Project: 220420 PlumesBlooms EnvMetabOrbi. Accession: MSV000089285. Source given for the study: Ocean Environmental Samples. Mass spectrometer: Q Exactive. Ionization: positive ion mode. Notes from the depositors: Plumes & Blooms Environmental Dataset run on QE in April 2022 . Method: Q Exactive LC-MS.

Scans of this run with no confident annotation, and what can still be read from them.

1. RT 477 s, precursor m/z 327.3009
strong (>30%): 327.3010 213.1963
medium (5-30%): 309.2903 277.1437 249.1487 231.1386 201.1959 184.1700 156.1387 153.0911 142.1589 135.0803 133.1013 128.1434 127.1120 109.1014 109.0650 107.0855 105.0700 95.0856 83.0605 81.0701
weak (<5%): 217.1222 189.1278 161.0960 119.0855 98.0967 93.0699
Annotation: C19H39N2O2+; most likely C19H38N2O2 as [M+H]+. No structure assigned. A better scan would help confirm this.
Fragment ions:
327.3010 precursor
309.2903 C19H37N2O+ (H2O lost)
213.1963 C12H25N2O+
201.1959 C11H25N2O+
184.1700 C11H22NO+
161.0960 C11H13O+
156.1387 C9H18NO+
153.0911 C9H13O2+
142.1589 C9H20N+
135.0803 C9H11O+
133.1013 C10H13+
128.1434 C8H18N+
127.1120 C8H15O+
119.0855 C9H11+
109.1014 C8H13+
109.0650 C7H9O+
107.0855 C8H11+
105.0700 C8H9+
98.0967 C6H12N+
95.0856 C7H11+
93.0699 C7H9+
83.0605 C4H7N2+
81.0701 C6H9+

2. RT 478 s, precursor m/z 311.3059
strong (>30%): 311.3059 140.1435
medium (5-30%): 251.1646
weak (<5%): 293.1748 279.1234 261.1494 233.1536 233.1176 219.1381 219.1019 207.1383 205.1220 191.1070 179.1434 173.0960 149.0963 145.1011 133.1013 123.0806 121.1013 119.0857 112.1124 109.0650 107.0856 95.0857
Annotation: C19H39N2O+; most likely C19H38N2O as [M+H]+. No structure assigned.
Fragment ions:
311.3059 precursor
140.1435 C9H18N+

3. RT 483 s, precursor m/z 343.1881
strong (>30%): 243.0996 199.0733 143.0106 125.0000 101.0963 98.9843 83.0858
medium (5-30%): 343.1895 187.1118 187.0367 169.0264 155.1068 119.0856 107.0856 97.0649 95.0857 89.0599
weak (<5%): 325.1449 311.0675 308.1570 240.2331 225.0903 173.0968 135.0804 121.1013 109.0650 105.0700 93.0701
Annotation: [M+H]+ of C14H31O7P; best candidate, uncertain: bis(2-butoxyethyl) 2-hydroxyethyl phosphate, CCCCOCCOP(=O)(OCCO)OCCOCCCC.
Fragment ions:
343.1895 precursor
243.0996 C8H20O6P+
199.0733 C6H16O5P+
187.1118 C13H15O+
187.0367 C4H12O6P+
173.0968 C12H13O+
169.0264 C4H10O5P+
155.1068 C9H15O2+
143.0106 C2H8O5P+
135.0804 C9H11O+
125.0000 C2H6O4P+
121.1013 C9H13+
119.0856 C9H11+
109.0650 C7H9O+
107.0856 C8H11+
105.0700 C8H9+
101.0963 C6H13O+
98.9843 H4O4P+
97.0649 C6H9O+
95.0857 C7H11+
93.0701 C7H9+
89.0599 C4H9O2+
83.0858 C6H11+
Ranked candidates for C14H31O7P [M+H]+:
bis(2-butoxyethyl) 2-hydroxyethyl phosphate, CCCCOCCOP(=O)(OCCO)OCCOCCCC: 0.62
CCCCOCCOCCOP(=O)(O)OCCOCCCC (in silico): 0.05
other: 0.33

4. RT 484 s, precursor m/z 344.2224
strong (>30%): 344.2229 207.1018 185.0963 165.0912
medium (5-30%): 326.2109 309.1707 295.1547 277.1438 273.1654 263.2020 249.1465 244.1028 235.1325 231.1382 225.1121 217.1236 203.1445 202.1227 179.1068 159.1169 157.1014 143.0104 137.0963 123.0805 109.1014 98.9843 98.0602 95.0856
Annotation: C21H30NO3+; most likely C21H29NO3 as [M+H]+. No structure assigned.
Fragment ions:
344.2229 precursor
326.2109 C21H28NO2+ (H2O lost)
235.1325 C14H19O3+
231.1382 C15H19O2+
207.1018 C12H15O3+
202.1227 C13H16NO+
185.0963 C13H13O+
179.1068 C11H15O2+
165.0912 C10H13O2+
159.1169 C12H15+
157.1014 C12H13+
137.0963 C9H13O+
123.0805 C8H11O+
109.1014 C8H13+
98.0602 C5H8NO+
95.0856 C7H11+

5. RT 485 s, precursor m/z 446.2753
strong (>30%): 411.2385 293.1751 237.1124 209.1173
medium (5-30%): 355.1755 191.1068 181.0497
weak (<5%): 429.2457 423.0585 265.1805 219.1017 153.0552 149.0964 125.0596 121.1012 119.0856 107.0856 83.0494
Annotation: C22H40NO8+; most likely C22H36O8 as [M+NH4]+. No structure assigned.
Fragment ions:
411.2385 C22H35O7+ (H2O + NH3 lost)
237.1124 C13H17O4+
219.1017 C13H15O3+
209.1173 C12H17O3+
191.1068 C12H15O2+
181.0497 C9H9O4+

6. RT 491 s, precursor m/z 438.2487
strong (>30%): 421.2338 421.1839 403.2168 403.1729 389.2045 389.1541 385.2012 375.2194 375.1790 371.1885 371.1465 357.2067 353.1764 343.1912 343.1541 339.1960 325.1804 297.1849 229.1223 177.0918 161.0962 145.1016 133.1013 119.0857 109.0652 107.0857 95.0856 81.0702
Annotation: C23H36NO7+; most likely C23H32O7 as [M+NH4]+. No structure assigned.
Fragment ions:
385.2012 C23H29O5+ (2 H2O + NH3 lost)
357.2067 C22H29O4+ (CH7NO3 lost)
343.1912 C21H27O4+ (C2H9NO3 lost)
343.1541 C20H23O5+ (C3H13NO2 lost)
339.1960 C22H27O3+ (CH9NO4 lost)
325.1804 C21H25O3+
297.1849 C20H25O2+
229.1223 C15H17O2+
177.0918 C11H13O2+
161.0962 C11H13O+
145.1016 C11H13+
133.1013 C10H13+
119.0857 C9H11+
109.0652 C7H9O+
107.0857 C8H11+
95.0856 C7H11+
81.0702 C6H9+

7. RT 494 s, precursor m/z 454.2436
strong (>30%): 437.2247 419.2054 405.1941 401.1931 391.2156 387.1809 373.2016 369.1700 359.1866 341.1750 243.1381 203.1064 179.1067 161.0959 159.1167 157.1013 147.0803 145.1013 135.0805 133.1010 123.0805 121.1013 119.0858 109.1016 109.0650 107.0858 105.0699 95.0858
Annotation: C23H36NO8+; most likely C23H32O8 as [M+NH4]+. No structure assigned.
Fragment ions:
387.1809 C22H27O6+ (CH9NO2 lost)
373.2016 C22H29O5+ (CH7NO3 lost)
369.1700 C22H25O5+ (CH11NO3 lost)
359.1866 C21H27O5+ (C2H9NO3 lost)
341.1750 C21H25O4+
243.1381 C16H19O2+
203.1064 C13H15O2+
179.1067 C11H15O2+
161.0959 C11H13O+
159.1167 C12H15+
157.1013 C12H13+
147.0803 C10H11O+
145.1013 C11H13+
135.0805 C9H11O+
133.1010 C10H13+
123.0805 C8H11O+
121.1013 C9H13+
119.0858 C9H11+
109.1016 C8H13+
109.0650 C7H9O+
107.0858 C8H11+
105.0699 C8H9+
95.0858 C7H11+

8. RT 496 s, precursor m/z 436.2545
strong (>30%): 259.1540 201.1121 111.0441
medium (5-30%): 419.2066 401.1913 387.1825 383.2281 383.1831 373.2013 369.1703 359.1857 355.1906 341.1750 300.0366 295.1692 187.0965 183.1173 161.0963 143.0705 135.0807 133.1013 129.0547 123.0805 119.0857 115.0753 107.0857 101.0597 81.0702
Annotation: Best ion formula, uncertain: C20H38NO9+.
Fragment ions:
383.2281 C17H35O9+ (C3H3N lost)
259.1540 C13H23O5+
201.1121 C10H17O4+
187.0965 C9H15O4+
183.1173 C14H15+
161.0963 C11H13O+
143.0705 C7H11O3+
135.0807 C9H11O+
133.1013 C10H13+
129.0547 C6H9O3+
123.0805 C8H11O+
119.0857 C9H11+
115.0753 C6H11O2+
111.0441 C6H7O2+
107.0857 C8H11+
101.0597 C5H9O2+
81.0702 C6H9+
